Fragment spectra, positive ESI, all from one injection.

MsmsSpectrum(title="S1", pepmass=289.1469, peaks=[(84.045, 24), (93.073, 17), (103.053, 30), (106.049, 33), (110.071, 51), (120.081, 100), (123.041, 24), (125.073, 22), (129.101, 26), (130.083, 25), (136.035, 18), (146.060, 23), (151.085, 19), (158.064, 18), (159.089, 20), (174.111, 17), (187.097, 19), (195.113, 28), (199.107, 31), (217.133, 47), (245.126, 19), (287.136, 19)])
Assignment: Low-mass fragments fit 106.049 C3H8NO3+. Elutes at 110 s.

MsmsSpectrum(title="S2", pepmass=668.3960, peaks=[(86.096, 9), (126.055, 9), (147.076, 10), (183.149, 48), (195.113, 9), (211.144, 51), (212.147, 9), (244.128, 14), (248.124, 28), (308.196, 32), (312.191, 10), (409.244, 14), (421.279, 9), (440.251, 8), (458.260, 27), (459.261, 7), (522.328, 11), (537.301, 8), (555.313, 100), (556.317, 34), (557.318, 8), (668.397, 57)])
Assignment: [M+H]+ of C31H53N7O9; a weak lead is CCC(C)C(N)C(=O)N1CCCC1C(=O)N1CCCC1C(=O)NC(CC(C)C)C(=O)NC(C(=O)NC(CCC(N)=O)C(=O)O)C(C)O or something close to it. Confidence 0.52. Elutes at 181 s.
Annotated peaks: m/z 668.397 precursor | m/z 211.144 C11H19N2O2+ | m/z 195.113 C10H15N2O2+ | m/z 183.149 C10H19N2O+ | m/z 147.076 C5H11N2O3+ | m/z 126.055 C6H8NO2+ | m/z 86.096 C5H12N+
Chance of each structure for C31H53N7O9 [M+H]+: CCC(C)C(N)C(=O)N1CCCC1C(=O)N1CCCC1C(=O)NC(CC(C)C)C(=O)NC(C(=O)NC(CCC(N)=O)C(=O)O)C(C)O (0.24) | something else (0.76)

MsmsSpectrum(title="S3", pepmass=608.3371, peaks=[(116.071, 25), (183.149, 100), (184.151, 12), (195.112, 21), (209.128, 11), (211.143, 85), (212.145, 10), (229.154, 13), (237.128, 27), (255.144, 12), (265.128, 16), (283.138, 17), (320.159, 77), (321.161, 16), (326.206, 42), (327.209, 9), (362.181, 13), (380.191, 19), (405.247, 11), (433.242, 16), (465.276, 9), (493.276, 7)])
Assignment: Ion C28H46N7O8+, likely [M+H]+ of C28H45N7O8; structure open. Confidence 0.86. Elutes at 214 s.
Annotated peaks: m/z 465.276 C23H37N4O6+ loss of C5H9N3O2 | m/z 229.154 C11H21N2O3+ | m/z 211.143 C11H19N2O2+ | m/z 209.128 C11H17N2O2+ | m/z 195.112 C10H15N2O2+ | m/z 183.149 C10H19N2O+ | m/z 116.071 C5H10NO2+

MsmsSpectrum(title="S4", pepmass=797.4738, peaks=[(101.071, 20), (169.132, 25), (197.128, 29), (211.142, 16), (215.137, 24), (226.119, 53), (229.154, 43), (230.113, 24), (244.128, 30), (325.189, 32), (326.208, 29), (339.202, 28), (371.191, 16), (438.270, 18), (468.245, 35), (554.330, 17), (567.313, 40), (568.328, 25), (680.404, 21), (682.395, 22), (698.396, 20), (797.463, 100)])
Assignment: Low-mass fragments fit 101.071 C4H9N2O+. Elutes at 227 s.

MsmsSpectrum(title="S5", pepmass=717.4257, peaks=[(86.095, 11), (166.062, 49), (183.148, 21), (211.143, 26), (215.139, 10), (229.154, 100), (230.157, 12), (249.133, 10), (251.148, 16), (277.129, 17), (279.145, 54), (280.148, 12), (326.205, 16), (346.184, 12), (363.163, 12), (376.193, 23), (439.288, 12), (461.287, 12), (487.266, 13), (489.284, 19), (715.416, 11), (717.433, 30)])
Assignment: Low-mass fragments fit 86.095 C5H12N+. Elutes at 252 s.

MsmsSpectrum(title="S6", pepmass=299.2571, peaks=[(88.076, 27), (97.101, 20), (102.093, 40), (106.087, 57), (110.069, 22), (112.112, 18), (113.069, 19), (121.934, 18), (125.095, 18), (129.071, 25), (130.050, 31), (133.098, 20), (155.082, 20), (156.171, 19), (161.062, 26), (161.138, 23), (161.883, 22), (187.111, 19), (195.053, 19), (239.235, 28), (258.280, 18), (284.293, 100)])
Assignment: Best ion formula, uncertain: C18H35O3+. A better scan would help confirm this. Some main peaks are unassigned, so the spectrum may be mixed. Elutes at 360 s.

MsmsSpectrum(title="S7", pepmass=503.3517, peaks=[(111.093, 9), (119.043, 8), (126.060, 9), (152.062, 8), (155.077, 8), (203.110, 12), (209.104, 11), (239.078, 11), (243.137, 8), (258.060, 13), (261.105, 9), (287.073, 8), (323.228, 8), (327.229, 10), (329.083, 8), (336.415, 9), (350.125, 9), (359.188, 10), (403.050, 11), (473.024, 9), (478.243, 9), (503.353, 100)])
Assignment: Best ion formula, uncertain: C25H52NaO8+. Another ion of the same compound would help confirm this. Elutes at 421 s.

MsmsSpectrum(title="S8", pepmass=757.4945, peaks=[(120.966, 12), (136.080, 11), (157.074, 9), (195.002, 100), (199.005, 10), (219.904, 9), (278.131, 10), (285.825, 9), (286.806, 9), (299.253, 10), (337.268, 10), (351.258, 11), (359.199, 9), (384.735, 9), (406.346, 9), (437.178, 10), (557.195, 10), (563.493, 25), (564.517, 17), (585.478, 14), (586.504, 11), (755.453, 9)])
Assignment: Best ion formula, uncertain: C39H75NaO10P+. A better scan would help confirm this. Confidence 0.61. Elutes at 536 s.
Annotated peaks: m/z 195.002 C3H9NaO6P+

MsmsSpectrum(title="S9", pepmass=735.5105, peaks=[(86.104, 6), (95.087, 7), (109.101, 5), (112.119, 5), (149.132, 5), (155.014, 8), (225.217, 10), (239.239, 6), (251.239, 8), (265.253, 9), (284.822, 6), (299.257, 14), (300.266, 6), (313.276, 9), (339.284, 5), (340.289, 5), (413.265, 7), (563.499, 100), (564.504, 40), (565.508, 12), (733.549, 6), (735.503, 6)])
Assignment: Ion C39H76O10P+, likely [M+H]+ of C39H75O10P; structure open. Confidence 0.74. Elutes at 564 s.
Annotated peaks: m/z 413.265 C19H42O7P+ | m/z 313.276 C19H37O3+ | m/z 299.257 C18H35O3+ | m/z 265.253 C18H33O+ | m/z 251.239 C17H31O+ | m/z 239.239 C16H31O+ | m/z 149.132 C11H17+ | m/z 109.101 C8H13+ | m/z 95.087 C7H11+

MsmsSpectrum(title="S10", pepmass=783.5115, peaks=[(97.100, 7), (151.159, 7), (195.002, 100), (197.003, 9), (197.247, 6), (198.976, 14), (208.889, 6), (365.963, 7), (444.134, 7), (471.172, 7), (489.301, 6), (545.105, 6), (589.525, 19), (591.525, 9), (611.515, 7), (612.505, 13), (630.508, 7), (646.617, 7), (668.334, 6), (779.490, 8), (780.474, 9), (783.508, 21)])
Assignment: Best ion formula, uncertain: C41H77NaO10P+. Confidence 0.57. Elutes at 642 s.
Annotated peaks: m/z 783.508 precursor | m/z 589.525 C38H69O4+ loss of C3H8NaO6P | m/z 471.172 C20H33NaO9P+ | m/z 198.976 C5H5NaO5P+ | m/z 97.100 C7H13+

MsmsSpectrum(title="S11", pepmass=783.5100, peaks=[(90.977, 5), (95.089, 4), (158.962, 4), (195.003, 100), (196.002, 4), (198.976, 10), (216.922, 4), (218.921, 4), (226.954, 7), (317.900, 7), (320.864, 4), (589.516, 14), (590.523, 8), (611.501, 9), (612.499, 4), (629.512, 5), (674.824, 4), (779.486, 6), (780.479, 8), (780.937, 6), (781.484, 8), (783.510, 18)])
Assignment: Best ion formula, uncertain: C41H77NaO10P+. Elutes at 841 s.
Annotated peaks: m/z 783.510 precursor | m/z 226.954 C2H5NaO9P+ | m/z 198.976 C5H5NaO5P+ | m/z 90.977 C3NaO2+

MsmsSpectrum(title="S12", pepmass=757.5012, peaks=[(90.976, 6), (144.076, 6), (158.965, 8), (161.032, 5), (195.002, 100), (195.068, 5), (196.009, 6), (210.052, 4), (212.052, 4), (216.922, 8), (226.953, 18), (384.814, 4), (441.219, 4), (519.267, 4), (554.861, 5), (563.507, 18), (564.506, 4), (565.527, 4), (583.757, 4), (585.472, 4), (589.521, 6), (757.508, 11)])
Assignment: Best ion formula, uncertain: C39H75NaO10P+. Elutes at 841 s.
Annotated peaks: m/z 757.508 precursor | m/z 565.527 C38H70NaO+ loss of CH5O9P | m/z 441.219 C17H39NaO9P+ | m/z 195.002 C3H9NaO6P+ | m/z 161.032 C4H11NaO3P+

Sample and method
Source given for the study: environmental samples
Acquired on: maXis
Preparation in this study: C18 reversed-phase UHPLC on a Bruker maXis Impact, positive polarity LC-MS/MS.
Material: bacterial isolate
Setting: cave
Dataset: Cave Bacteria Metabolic Profiling
Keywords: Cave Bacteria
